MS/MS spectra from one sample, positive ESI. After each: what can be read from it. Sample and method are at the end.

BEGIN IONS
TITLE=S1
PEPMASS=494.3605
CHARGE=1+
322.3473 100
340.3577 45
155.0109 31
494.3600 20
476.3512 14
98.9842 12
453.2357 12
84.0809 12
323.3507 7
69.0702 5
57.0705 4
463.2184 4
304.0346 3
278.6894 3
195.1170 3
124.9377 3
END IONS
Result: Probably LPE O-20:1, C25H52NO6P, as [M+H]+. Confidence 0.87. tR 450 s.
Fragment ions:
  494.3600: precursor
  476.3512: C25H51NO5P+ (H2O lost)
  340.3577: C22H46NO+
  322.3473: C22H44N+
  155.0109: C3H8O5P+
  98.9842: H4O4P+
  84.0809: C5H10N+
  69.0702: C5H9+

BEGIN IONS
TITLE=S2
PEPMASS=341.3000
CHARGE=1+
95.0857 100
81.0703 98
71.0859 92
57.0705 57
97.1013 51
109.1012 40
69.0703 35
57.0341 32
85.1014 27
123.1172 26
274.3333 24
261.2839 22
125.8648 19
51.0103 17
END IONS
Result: Small ions: 123.1172 C9H15+, 109.1012 C8H13+, 97.1013 C7H13+, 95.0857 C7H11+, 85.1014 C6H13+, 81.0703 C6H9+, 71.0859 C5H11+, 69.0703 C5H9+, 57.0705 C4H9+, 57.0341 C3H5O+. No confident formula. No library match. tR 414 s.

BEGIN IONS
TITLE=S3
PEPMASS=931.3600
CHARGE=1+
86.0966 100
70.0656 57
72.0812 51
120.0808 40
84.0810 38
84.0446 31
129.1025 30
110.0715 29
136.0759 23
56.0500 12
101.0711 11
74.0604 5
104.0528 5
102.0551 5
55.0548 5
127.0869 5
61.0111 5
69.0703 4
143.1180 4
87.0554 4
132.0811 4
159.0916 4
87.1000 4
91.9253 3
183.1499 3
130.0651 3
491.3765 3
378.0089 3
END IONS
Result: Small ions: 136.0759 C8H10NO+, 120.0808 C8H10N+, 110.0715 C5H8N3+, 102.0551 C4H8NO2+, 101.0711 C4H9N2O+, 86.0966 C5H12N+, 84.0810 C5H10N+, 84.0446 C4H6NO+, 74.0604 C3H8NO+, 72.0812 C4H10N+, 70.0656 C4H8N+, 56.0500 C3H6N+. Commonly read as 136.0759 (tyrosine immonium), 120.0808 (phenylalanine immonium), 110.0715 (histidine immonium), though other structures fit. No confident formula. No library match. tR 294 s.

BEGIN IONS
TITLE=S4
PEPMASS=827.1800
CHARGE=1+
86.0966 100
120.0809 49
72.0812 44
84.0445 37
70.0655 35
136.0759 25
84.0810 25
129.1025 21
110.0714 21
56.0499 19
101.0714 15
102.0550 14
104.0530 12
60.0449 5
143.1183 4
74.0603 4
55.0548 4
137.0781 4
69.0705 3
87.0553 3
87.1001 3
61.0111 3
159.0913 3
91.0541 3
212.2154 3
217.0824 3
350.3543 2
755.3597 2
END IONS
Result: Small ions: 136.0759 C8H10NO+, 120.0809 C8H10N+, 110.0714 C5H8N3+, 102.0550 C4H8NO2+, 101.0714 C4H9N2O+, 86.0966 C5H12N+, 84.0810 C5H10N+, 84.0445 C4H6NO+, 72.0812 C4H10N+, 70.0655 C4H8N+, 60.0449 C2H6NO+, 56.0499 C3H6N+. Commonly read as 136.0759 (tyrosine immonium), 120.0809 (phenylalanine immonium), 110.0714 (histidine immonium), though other structures fit. No confident formula. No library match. tR 323 s.

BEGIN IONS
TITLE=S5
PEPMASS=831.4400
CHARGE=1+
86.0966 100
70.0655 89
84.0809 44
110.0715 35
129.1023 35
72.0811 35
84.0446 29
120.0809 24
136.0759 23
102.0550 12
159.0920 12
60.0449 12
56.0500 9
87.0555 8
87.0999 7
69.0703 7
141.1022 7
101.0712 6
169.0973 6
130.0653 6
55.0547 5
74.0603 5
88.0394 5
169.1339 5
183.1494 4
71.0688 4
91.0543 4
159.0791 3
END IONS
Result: Small ions: 169.0973 C8H13N2O2+, 159.0920 C10H11N2+, 141.1022 C7H13N2O+, 136.0759 C8H10NO+, 130.0653 C9H8N+, 120.0809 C8H10N+, 110.0715 C5H8N3+, 102.0550 C4H8NO2+, 101.0712 C4H9N2O+, 88.0394 C3H6NO2+, 87.0555 C3H7N2O+, 86.0966 C5H12N+, 84.0809 C5H10N+, 84.0446 C4H6NO+, 74.0603 C3H8NO+, 72.0811 C4H10N+, 70.0655 C4H8N+, 69.0703 C5H9+, 60.0449 C2H6NO+, 56.0500 C3H6N+, 55.0547 C4H7+. Commonly read as 136.0759 (tyrosine immonium), 120.0809 (phenylalanine immonium), 110.0715 (histidine immonium), though other structures fit. No confident formula. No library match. tR 277 s.

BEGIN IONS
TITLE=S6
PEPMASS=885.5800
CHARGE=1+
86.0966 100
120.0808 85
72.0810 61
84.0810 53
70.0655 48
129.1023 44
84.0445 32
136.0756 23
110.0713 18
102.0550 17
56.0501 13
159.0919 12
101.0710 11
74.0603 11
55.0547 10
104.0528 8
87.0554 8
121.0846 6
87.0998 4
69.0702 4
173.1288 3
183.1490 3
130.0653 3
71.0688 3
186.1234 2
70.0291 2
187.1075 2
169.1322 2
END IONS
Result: Small ions: 159.0919 C10H11N2+, 136.0756 C8H10NO+, 120.0808 C8H10N+, 110.0713 C5H8N3+, 102.0550 C4H8NO2+, 101.0710 C4H9N2O+, 87.0554 C3H7N2O+, 86.0966 C5H12N+, 84.0810 C5H10N+, 84.0445 C4H6NO+, 74.0603 C3H8NO+, 72.0810 C4H10N+, 70.0655 C4H8N+, 56.0501 C3H6N+, 55.0547 C4H7+. Commonly read as 136.0756 (tyrosine immonium), 120.0808 (phenylalanine immonium), 110.0713 (histidine immonium), though other structures fit. No confident formula. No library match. tR 262 s.

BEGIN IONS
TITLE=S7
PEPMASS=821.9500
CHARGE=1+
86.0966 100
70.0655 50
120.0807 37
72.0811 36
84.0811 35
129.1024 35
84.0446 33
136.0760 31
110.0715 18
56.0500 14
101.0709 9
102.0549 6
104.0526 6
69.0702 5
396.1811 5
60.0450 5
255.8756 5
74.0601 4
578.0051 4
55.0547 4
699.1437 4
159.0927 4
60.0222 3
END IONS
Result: Small ions: 136.0760 C8H10NO+, 120.0807 C8H10N+, 110.0715 C5H8N3+, 102.0549 C4H8NO2+, 101.0709 C4H9N2O+, 86.0966 C5H12N+, 84.0811 C5H10N+, 84.0446 C4H6NO+, 72.0811 C4H10N+, 70.0655 C4H8N+, 69.0702 C5H9+, 56.0500 C3H6N+. Commonly read as 136.0760 (tyrosine immonium), 120.0807 (phenylalanine immonium), 110.0715 (histidine immonium), though other structures fit. No confident formula. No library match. tR 326 s.

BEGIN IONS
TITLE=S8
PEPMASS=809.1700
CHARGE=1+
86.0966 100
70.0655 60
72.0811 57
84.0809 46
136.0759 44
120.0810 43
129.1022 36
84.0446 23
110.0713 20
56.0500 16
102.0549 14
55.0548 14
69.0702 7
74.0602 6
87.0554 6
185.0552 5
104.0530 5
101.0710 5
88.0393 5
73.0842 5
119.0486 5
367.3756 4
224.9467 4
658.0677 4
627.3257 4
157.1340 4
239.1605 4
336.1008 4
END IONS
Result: Small ions: 136.0759 C8H10NO+, 120.0810 C8H10N+, 110.0713 C5H8N3+, 102.0549 C4H8NO2+, 101.0710 C4H9N2O+, 87.0554 C3H7N2O+, 86.0966 C5H12N+, 84.0809 C5H10N+, 84.0446 C4H6NO+, 74.0602 C3H8NO+, 72.0811 C4H10N+, 70.0655 C4H8N+, 69.0702 C5H9+, 56.0500 C3H6N+, 55.0548 C4H7+. Commonly read as 136.0759 (tyrosine immonium), 120.0810 (phenylalanine immonium), 110.0713 (histidine immonium), though other structures fit. No confident formula. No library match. tR 318 s.

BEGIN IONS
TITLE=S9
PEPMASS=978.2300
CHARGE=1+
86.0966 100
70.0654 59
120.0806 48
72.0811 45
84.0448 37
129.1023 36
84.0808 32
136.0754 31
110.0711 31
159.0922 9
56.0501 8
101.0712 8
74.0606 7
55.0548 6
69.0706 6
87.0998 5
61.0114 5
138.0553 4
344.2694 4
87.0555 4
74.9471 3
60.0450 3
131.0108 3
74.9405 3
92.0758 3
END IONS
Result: Small ions: 159.0922 C10H11N2+, 120.0806 C8H10N+, 110.0711 C5H8N3+, 101.0712 C4H9N2O+, 86.0966 C5H12N+, 84.0808 C5H10N+, 84.0448 C4H6NO+, 74.0606 C3H8NO+, 72.0811 C4H10N+, 70.0654 C4H8N+, 69.0706 C5H9+, 56.0501 C3H6N+, 55.0548 C4H7+. Commonly read as 120.0806 (phenylalanine immonium), 110.0711 (histidine immonium), 86.0966 (leucine or isoleucine immonium), though other structures fit. No confident formula. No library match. tR 302 s.

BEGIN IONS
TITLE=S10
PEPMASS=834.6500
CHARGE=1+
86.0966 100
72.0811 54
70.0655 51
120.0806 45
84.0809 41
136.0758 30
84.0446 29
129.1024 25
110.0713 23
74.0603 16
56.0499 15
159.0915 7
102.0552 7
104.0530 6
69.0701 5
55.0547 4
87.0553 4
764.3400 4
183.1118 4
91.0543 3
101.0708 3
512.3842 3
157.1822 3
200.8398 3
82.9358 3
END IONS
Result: Small ions: 159.0915 C10H11N2+, 136.0758 C8H10NO+, 120.0806 C8H10N+, 110.0713 C5H8N3+, 102.0552 C4H8NO2+, 86.0966 C5H12N+, 84.0809 C5H10N+, 84.0446 C4H6NO+, 74.0603 C3H8NO+, 72.0811 C4H10N+, 70.0655 C4H8N+, 69.0701 C5H9+, 56.0499 C3H6N+. Commonly read as 136.0758 (tyrosine immonium), 120.0806 (phenylalanine immonium), 110.0713 (histidine immonium), though other structures fit. No confident formula. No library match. tR 315 s.

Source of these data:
Sample origin: Mus musculus
Instrument: Q Exactive
Preparation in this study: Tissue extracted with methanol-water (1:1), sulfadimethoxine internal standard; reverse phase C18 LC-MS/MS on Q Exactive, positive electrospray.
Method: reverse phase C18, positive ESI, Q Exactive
Material: caecum
Extract: methanol-water (1:1)
Study: ABX 3D Mouse Plates 1-16
MassIVE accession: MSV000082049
